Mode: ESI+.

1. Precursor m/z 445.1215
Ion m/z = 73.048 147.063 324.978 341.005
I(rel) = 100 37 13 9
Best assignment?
Likely siloxane background ion. Confidence 0.95. Observed at 1678 s.

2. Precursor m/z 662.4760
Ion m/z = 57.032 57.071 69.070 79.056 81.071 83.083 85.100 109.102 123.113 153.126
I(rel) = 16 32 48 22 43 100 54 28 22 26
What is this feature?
The ion is C35H69NO8P+. Confidence 0.97. Observed at 1718 s.
Annotated peaks: m/z 153.126 C10H17O+; m/z 109.102 C8H13+; m/z 85.100 C6H13+; m/z 81.071 C6H9+; m/z 69.070 C5H9+; m/z 57.071 C4H9+

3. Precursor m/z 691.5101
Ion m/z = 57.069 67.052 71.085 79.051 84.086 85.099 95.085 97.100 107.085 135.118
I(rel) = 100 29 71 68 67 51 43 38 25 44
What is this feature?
Ion formula probably C37H73NO8P+. The selected precursor is its M+1 isotope peak. Observed at 1689 s.

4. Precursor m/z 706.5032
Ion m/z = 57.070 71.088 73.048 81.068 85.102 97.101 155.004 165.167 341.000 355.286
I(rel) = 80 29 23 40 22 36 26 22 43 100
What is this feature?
By mass alone: 97.101 C7H13+, 57.070 C4H9+. Observed at 1669 s.

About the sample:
Species: Vibrio cholerae
Acquired on: 6530A Q-TOF LC/MS
Medium: Lysogeny Broth
Strain: O1 El Tor A1552 smooth variant
Dataset: Vibrio cholerae in planktonic and biofilm growth modes exposed to Ag nanoparticles
Keywords: vibrio cholerae, silver nanoparticles, planktonic, biofilm
